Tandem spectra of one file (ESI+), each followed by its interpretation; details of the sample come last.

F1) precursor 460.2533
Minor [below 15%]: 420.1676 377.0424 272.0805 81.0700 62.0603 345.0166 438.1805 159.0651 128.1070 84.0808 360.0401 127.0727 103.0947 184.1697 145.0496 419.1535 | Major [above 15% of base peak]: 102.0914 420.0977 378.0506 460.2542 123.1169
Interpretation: Tentative composition C22H38NO9+. This scan alone may not settle the call. Observed at 3.3 min.

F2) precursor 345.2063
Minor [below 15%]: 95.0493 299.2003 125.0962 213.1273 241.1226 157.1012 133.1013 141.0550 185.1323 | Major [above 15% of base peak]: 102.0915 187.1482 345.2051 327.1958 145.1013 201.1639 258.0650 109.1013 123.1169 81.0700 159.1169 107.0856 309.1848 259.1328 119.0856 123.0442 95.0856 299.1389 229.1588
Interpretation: Composition C21H29O4+; not identified further. (p = 1.00). Observed at 3.5 min.
Peak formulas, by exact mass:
81.0700 C6H9+
95.0493 C6H7O+
95.0856 C7H11+
107.0856 C8H11+
109.1013 C8H13+
119.0856 C9H11+
123.0442 C7H7O2+
123.1169 C9H15+
125.0962 C8H13O+
133.1013 C10H13+
141.0550 C7H9O3+
145.1013 C11H13+
157.1012 C12H13+
159.1169 C12H15+
185.1323 C14H17+
187.1482 C14H19+
201.1639 C15H21+
213.1273 C15H17O+
229.1588 C16H21O+
241.1226 C16H17O2+
259.1328 C16H19O3+ loss of C5H10O
299.2003 C20H27O2+ loss of CH2O2
309.1848 C21H25O2+ loss of 2 H2O
327.1958 C21H27O3+ loss of H2O
345.2051 C21H29O4+ (precursor)

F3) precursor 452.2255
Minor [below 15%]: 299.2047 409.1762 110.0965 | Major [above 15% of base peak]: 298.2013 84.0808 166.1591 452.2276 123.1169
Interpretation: [M+Na]+ of C21H35NO8; best candidate, uncertain: COC(=O)CCC(=O)OCCN1C(C)(C)CC(OC(=O)CCC(=O)OC)CC1(C)C. (p = 0.52). Observed at 3.4 min.
Peak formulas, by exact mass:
84.0808 C5H10N+
110.0965 C7H12N+
123.1169 C9H15+
166.1591 C11H20N+
298.2013 C16H28NO4+
452.2276 C21H35NNaO8+ (precursor)
Structure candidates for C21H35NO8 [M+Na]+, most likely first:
COC(=O)CCC(=O)OCCN1C(C)(C)CC(OC(=O)CCC(=O)OC)CC1(C)C (52%)
not listed (48%)

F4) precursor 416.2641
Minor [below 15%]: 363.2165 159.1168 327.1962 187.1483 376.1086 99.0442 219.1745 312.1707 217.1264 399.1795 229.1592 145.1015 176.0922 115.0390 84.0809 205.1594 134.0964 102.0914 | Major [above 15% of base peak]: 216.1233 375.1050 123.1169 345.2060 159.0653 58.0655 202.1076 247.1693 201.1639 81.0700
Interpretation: Tentative composition C21H38NO7+. This scan alone may not settle the call. (p = 0.76). Observed at 3.5 min.
Peak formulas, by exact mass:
81.0700 C6H9+
99.0442 C5H7O2+
115.0390 C5H7O3+
123.1169 C9H15+
145.1015 C11H13+
159.0653 C7H11O4+
159.1168 C12H15+
176.0922 C7H14NO4+
187.1483 C14H19+
201.1639 C15H21+
202.1076 C9H16NO4+
205.1594 C14H21O+
216.1233 C10H18NO4+
219.1745 C15H23O+
327.1962 C21H27O3+ loss of H11NO4
345.2060 C21H29O4+ loss of H9NO3
363.2165 C21H31O5+ loss of 2 H2O + NH3

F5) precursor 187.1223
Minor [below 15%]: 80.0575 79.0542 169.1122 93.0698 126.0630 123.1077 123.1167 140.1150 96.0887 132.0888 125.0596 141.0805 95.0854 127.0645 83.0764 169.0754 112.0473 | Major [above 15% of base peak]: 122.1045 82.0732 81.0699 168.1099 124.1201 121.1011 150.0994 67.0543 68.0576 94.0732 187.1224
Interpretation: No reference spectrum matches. Formula: undetermined. Low-mass fragments fit 123.1167 C9H15+, 121.1011 C9H13+, 93.0698 C7H9+, 81.0699 C6H9+, 79.0542 C6H7+, 67.0543 C5H7+. Observed at 3.3 min.

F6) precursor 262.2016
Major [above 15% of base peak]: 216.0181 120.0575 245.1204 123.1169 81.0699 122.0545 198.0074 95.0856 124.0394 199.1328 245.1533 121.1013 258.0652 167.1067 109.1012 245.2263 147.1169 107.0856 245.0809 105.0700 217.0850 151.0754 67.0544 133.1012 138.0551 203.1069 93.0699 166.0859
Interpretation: C13H28NO4+; most likely C13H24O4 as [M+NH4]+. No structure assigned. This scan alone may not settle the call. (p = 0.72). Observed at 3.4 min.
Peak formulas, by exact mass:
67.0544 C5H7+
81.0699 C6H9+
93.0699 C7H9+
95.0856 C7H11+
105.0700 C8H9+
107.0856 C8H11+
109.1012 C8H13+
120.0575 C8H8O+•
121.1013 C9H13+
123.1169 C9H15+
133.1012 C10H13+
147.1169 C11H15+
167.1067 C10H15O2+ loss of C3H13NO2
199.1328 C11H19O3+ loss of C2H9NO

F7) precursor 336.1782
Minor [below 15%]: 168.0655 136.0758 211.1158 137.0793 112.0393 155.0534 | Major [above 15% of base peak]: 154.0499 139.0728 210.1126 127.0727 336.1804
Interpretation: Tentative composition C16H27NNaO5+. Another ion of the same compound would help confirm this. (p = 0.63). Observed at 3.3 min.
Peak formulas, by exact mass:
127.0727 C5H12NaO2+
136.0758 C8H10NO+
139.0728 C6H12NaO2+
154.0499 C7H8NO3+
168.0655 C8H10NO3+
210.1126 C11H16NO3+
336.1804 C16H27NNaO5+ (precursor)

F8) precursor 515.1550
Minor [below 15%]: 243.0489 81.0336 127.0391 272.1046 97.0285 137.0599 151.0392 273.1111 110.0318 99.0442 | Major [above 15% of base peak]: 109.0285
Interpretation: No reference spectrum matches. Formula: undetermined. Low-mass fragments fit 137.0599 C8H9O2+, 127.0391 C6H7O3+, 109.0285 C6H5O2+, 97.0285 C5H5O2+, 81.0336 C5H5O+. Observed at 3.4 min.

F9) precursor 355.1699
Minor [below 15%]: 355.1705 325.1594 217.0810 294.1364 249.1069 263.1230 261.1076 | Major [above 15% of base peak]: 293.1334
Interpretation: Tentative composition C12H24N6NaO5+. (p = 0.67). Observed at 3.3 min.
Peak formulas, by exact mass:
249.1069 C8H14N6NaO2+
263.1230 C9H16N6NaO2+ loss of C3H8O3
293.1334 C10H18N6NaO3+ loss of C2H6O2
325.1594 C11H22N6NaO4+ loss of CH2O
355.1705 C12H24N6NaO5+ (precursor)
Structure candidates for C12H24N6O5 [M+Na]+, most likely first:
COCN(COC)c1nc(NCO)nc(N(COC)COC)n1 (20%)
COCNc1nc(N(CO)COC)nc(N(COC)COC)n1 (15%)
not listed (65%)

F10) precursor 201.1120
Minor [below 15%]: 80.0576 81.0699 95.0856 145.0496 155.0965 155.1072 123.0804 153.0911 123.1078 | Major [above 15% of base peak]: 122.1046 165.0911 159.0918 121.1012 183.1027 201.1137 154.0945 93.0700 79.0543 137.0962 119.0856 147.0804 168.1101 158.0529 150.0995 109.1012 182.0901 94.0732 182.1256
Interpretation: Composition C10H17O4+; not identified further. This scan alone may not settle the call. Observed at 3.4 min.

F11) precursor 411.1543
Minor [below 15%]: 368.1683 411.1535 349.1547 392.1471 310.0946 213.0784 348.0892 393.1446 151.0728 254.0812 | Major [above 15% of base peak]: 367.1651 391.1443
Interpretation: C22H23N2O6+; most likely C22H22N2O6 as [M+H]+. No structure assigned. (p = 0.71). Observed at 3.2 min.
Peak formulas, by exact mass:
310.0946 C17H14N2O4+•
349.1547 C21H21N2O3+ loss of CH2O3
367.1651 C21H23N2O4+ loss of CO2
393.1446 C22H21N2O5+ loss of H2O
411.1535 C22H23N2O6+ (precursor)

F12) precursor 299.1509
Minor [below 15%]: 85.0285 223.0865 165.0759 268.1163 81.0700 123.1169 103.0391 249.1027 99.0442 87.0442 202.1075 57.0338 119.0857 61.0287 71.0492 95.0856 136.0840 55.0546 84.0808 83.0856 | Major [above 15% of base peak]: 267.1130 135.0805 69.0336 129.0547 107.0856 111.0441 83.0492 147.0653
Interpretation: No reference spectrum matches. Formula: undetermined. Low-mass fragments fit 165.0759 C6H13O5+, 147.0653 C6H11O4+, 135.0805 C9H11O+, 129.0547 C6H9O3+, 123.1169 C9H15+, 111.0441 C6H7O2+, 107.0856 C8H11+, 103.0391 C4H7O3+, 99.0442 C5H7O2+, 87.0442 C4H7O2+, 85.0285 C4H5O2+, 83.0492 C5H7O+, 81.0700 C6H9+, 69.0336 C4H5O+. Observed at 3.4 min.

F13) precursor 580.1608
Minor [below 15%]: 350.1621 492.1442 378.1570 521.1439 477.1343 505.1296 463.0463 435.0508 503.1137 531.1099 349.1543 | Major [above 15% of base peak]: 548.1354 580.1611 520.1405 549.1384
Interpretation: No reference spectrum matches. Formula: undetermined. Losses from the precursor: CH4O to 548.1354, C2H4O2 to 520.1405. Observed at 3.3 min.

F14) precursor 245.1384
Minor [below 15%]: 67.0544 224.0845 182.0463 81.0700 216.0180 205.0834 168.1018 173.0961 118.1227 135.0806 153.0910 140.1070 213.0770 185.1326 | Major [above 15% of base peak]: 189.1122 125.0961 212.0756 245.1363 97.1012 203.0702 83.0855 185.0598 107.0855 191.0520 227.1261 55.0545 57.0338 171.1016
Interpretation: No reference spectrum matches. Formula: undetermined. Losses from the precursor: C6H10O5 to 83.0855. Low-mass fragments fit 171.1016 C9H15O3+, 140.1070 C8H14NO+, 125.0961 C8H13O+, 107.0855 C8H11+, 97.1012 C7H13+, 83.0855 C6H11+, 81.0700 C6H9+, 67.0544 C5H7+, 57.0338 C3H5O+, 55.0545 C4H7+. Observed at 3.2 min.

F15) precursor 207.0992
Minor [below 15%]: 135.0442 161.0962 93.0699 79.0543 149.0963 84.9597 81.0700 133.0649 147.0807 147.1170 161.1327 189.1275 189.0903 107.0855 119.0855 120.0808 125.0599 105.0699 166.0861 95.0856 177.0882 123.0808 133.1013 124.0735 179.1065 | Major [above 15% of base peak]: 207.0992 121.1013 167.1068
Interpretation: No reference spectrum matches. Formula candidates: C10H16NaO3+ (score 0.15, explains 69%). Losses from the precursor: CH2O to 177.0882. Low-mass fragments fit 167.1068 C10H15O2+, 125.0599 C7H9O2+, 123.0808 C8H11O+, 121.1013 C9H13+, 107.0855 C8H11+, 95.0856 C7H11+, 93.0699 C7H9+, 81.0700 C6H9+, 79.0543 C6H7+. Observed at 3.3 min.

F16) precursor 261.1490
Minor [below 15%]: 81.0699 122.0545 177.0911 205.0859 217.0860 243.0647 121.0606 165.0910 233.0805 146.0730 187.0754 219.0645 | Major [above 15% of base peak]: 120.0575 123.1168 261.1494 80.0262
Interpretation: Tentative composition C16H21O3+. This scan alone may not settle the call. (p = 0.81). Observed at 3.3 min.
Peak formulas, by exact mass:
80.0262 C5H4O+•
81.0699 C6H9+
120.0575 C8H8O+•
123.1168 C9H15+
165.0910 C10H13O2+ loss of C6H8O
177.0911 C11H13O2+ loss of C5H8O
205.0859 C12H13O3+ loss of C4H8
217.0860 C13H13O3+ loss of C3H8
261.1494 C16H21O3+ (precursor)

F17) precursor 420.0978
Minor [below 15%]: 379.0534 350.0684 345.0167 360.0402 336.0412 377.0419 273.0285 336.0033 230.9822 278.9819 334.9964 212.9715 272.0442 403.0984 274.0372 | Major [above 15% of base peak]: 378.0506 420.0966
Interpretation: Reads as iron adduct ion (FeC18H24N2O6+). (p = 0.83). Observed at 3.3 min.

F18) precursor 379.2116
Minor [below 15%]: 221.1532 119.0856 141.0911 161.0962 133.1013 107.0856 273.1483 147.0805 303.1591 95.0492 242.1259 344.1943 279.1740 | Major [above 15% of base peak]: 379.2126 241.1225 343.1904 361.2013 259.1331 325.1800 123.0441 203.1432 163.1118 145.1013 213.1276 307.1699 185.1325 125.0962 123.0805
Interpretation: C21H31O6+; most likely C21H30O6 as [M+H]+. No structure assigned. (p = 0.86). Observed at 3.4 min.
Peak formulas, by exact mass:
95.0492 C6H7O+
107.0856 C8H11+
119.0856 C9H11+
123.0441 C7H7O2+
123.0805 C8H11O+
125.0962 C8H13O+
133.1013 C10H13+
141.0911 C8H13O2+
145.1013 C11H13+
147.0805 C10H11O+
161.0962 C11H13O+
163.1118 C11H15O+
185.1325 C14H17+
203.1432 C14H19O+
213.1276 C15H17O+
221.1532 C14H21O2+
259.1331 C16H19O3+
273.1483 C17H21O3+
279.1740 C20H23O+
303.1591 C18H23O4+ loss of C3H8O2
307.1699 C21H23O2+ loss of H8O4
325.1800 C21H25O3+ loss of 3 H2O
343.1904 C21H27O4+ loss of 2 H2O
361.2013 C21H29O5+ loss of H2O
379.2126 C21H31O6+ (precursor)

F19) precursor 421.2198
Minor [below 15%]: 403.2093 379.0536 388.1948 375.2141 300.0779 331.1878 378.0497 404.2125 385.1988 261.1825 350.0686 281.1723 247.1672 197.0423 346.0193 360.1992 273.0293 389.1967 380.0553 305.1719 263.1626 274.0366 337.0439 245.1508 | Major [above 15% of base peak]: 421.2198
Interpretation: Tentative composition C21H34NaO7+. This scan alone may not settle the call. (p = 0.85). Observed at 3.5 min.
Peak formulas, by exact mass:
197.0423 C7H10NaO5+
245.1508 C14H22NaO2+
247.1672 C14H24NaO2+
261.1825 C15H26NaO2+
263.1626 C14H24NaO3+
281.1723 C14H26NaO4+
305.1719 C16H26NaO4+
331.1878 C18H28NaO4+ loss of C3H6O3
375.2141 C20H32NaO5+ loss of CH2O2
403.2093 C21H32NaO6+ loss of H2O
421.2198 C21H34NaO7+ (precursor)

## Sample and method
Source: Alternaria
Acquired on: Q Exactive
Time: 3 weeks
Extract: ethyl acetate
Method: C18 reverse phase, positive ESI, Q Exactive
Material: fungal culture extract
Data set: Chemical and Genetic Fungal Diversity
